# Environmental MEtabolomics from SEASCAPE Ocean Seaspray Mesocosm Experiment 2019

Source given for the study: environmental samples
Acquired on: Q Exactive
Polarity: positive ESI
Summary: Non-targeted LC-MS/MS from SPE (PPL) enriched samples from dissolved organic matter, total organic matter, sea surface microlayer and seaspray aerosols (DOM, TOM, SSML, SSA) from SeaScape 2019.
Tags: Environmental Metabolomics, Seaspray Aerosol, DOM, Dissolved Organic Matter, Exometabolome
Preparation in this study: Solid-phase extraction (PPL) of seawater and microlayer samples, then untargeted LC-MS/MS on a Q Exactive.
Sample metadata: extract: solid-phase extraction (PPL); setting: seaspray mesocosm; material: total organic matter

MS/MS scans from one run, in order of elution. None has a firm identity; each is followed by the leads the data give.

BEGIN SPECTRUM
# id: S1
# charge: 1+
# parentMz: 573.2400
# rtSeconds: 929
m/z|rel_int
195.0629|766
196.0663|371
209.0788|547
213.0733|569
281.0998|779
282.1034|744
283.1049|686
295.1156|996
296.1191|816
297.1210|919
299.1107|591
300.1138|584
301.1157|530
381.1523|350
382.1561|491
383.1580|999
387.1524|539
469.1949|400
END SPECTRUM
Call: Ranked ion formulas (unconfirmed): C31H38N2NaO5S+ 0.10. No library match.

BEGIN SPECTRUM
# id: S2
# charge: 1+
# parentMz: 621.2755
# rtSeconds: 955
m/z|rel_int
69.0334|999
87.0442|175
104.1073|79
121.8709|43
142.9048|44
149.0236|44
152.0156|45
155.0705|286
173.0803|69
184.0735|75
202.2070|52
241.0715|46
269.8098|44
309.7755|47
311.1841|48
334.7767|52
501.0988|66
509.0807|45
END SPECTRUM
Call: [M+H]+ of C28H44O15, probably CC(O)CC(=O)OC(C)CC(=O)OC(C)CC(=O)OC(C)CC(=O)OC(C)CC(=O)OC(C)CC(=O)OC(C)CC(=O)O. Class: Carboxylic acids and derivatives. A better scan would help confirm this. Confidence 0.70.
Candidates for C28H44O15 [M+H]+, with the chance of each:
CC(O)CC(=O)OC(C)CC(=O)OC(C)CC(=O)OC(C)CC(=O)OC(C)CC(=O)OC(C)CC(=O)OC(C)CC(=O)O (0.70)
none of these (0.30)

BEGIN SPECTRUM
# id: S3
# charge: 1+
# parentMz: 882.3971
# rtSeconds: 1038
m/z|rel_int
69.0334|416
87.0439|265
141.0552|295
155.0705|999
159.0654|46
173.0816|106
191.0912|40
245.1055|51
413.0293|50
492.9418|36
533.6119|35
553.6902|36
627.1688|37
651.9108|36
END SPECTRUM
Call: Low-mass fragments fit 155.0705 C8H11O3+, 141.0552 C7H9O3+, 87.0439 C4H7O2+, 69.0334 C4H5O+. Formula: undetermined. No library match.

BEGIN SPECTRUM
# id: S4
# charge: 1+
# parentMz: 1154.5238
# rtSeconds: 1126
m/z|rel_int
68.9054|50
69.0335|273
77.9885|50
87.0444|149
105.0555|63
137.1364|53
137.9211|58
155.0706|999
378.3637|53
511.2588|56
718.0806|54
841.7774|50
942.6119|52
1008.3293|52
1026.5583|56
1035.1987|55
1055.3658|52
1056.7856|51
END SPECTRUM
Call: Low-mass fragments fit 155.0706 C8H11O3+, 87.0444 C4H7O2+, 69.0335 C4H5O+. Formula: undetermined. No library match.

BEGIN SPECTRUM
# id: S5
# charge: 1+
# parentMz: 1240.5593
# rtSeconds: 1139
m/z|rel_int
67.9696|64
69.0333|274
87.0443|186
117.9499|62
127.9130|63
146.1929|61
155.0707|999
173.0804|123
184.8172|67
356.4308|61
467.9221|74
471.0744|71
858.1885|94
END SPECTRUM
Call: Likely formula C56H86O29 ([M+NH4]+, ion C56H90NO29+). This ion alone may not settle the call. Confidence 0.84.

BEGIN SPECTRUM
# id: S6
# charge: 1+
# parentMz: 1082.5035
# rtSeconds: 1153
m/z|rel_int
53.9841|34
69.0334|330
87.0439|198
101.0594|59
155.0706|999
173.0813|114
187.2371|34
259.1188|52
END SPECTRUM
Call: Low-mass fragments fit 173.0813 C8H13O4+, 155.0706 C8H11O3+, 101.0594 C5H9O2+, 87.0439 C4H7O2+, 69.0334 C4H5O+. Formula: undetermined. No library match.

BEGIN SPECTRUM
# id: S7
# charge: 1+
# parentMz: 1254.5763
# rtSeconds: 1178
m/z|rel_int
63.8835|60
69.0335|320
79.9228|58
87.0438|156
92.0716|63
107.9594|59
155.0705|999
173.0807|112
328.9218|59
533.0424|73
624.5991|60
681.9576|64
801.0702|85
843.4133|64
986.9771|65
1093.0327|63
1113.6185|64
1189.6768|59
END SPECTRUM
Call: Low-mass fragments fit 173.0807 C8H13O4+, 155.0705 C8H11O3+, 87.0438 C4H7O2+, 69.0335 C4H5O+. Formula: undetermined. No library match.

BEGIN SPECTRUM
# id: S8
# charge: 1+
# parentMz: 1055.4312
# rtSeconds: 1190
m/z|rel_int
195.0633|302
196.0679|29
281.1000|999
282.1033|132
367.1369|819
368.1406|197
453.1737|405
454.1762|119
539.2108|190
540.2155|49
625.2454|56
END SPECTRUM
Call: Likely formula C48H72O24 ([M+Na]+, ion C48H72NaO24+). Class: Carboxylic acids and derivatives. Confidence 0.74.
Candidates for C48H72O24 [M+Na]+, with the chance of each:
CC1CC(=O)OC(C)CC(=O)OC(C)CC(=O)OC(C)CC(=O)OC(C)CC(=O)OC(C)CC(=O)OC(C)CC(=O)OC(C)CC(=O)OC(C)CC(=O)OC(C)CC(=O)OC(C)CC(=O)OC(C)CC(=O)O1 (in silico) (0.19)
none of these (0.81)

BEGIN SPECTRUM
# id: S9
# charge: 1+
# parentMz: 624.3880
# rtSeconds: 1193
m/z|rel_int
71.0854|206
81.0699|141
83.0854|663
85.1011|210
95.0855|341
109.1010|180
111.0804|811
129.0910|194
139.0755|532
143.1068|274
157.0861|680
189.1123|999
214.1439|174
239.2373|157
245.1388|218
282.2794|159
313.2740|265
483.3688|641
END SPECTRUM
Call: Mass differences fit C2H8NO4P to 483.3688. Tentatively the lipid PE 25:1;O2 (C30H58NO10P, [M+H]+). Confidence 0.52.

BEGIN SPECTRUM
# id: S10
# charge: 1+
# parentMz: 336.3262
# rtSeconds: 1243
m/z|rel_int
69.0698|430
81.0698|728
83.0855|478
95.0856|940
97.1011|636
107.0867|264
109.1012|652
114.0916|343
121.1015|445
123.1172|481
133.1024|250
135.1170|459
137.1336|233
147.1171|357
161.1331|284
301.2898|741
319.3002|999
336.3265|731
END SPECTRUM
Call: Mass differences fit NH3 to 319.3002, H2O + NH3 to 301.2898. Tentatively the lipid FA 22:2 amide (C22H41NO, [M+H]+). Confidence 0.82.

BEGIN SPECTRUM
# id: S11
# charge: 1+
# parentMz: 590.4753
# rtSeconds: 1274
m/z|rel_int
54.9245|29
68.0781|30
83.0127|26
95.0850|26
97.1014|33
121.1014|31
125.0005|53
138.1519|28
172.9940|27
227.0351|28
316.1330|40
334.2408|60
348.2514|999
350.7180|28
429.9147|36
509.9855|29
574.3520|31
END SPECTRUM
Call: Likely formula C34H65NO5 ([M+Na]+, ion C34H65NNaO5+). Class: Carboxylic acids and derivatives. A better scan would help confirm this. Confidence 0.92.
Candidates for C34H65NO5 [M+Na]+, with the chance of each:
CC(C)CCCCCCCCCCCC(=O)OC(CCCCCCCCCCCC(C)C)CC(=O)NCC(=O)O (0.30)
NAGly 15:0/17:0, CCCCCCCCCCCCCCC(=O)OC(CCCCCCCC)CCCCCCCC(=O)NCC(=O)O (0.17)
CCCCCCCCCCCCCCC(CC(=O)NCC(=O)O)OC(=O)CCCCCCCCCCCC(C)C (0.06)
none of these (0.47)

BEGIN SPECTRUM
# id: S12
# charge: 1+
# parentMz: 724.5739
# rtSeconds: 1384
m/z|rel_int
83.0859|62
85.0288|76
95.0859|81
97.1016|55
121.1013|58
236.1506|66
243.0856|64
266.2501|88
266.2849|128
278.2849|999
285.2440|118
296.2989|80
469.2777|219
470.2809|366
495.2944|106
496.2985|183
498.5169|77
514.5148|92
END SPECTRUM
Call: Likely formula C42H77NO8 ([M+H]+, ion C42H78NO8+). A better scan would help confirm this. Confidence 0.78.

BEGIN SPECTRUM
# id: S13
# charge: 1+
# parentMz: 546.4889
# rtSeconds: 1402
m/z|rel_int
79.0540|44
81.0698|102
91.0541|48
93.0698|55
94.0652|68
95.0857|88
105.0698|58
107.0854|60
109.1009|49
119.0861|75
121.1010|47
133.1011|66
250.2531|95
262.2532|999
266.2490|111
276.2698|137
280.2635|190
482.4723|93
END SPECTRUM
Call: Likely formula C35H63NO3 ([M+H]+, ion C35H64NO3+). Confidence 0.90.

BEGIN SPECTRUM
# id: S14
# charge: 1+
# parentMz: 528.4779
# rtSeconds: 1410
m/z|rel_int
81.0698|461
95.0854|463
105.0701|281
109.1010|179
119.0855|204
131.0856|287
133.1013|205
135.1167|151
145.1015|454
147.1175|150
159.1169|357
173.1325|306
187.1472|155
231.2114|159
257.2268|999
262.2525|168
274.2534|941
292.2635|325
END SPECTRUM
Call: Ion formula probably C35H62NO2+. Confidence 0.70.
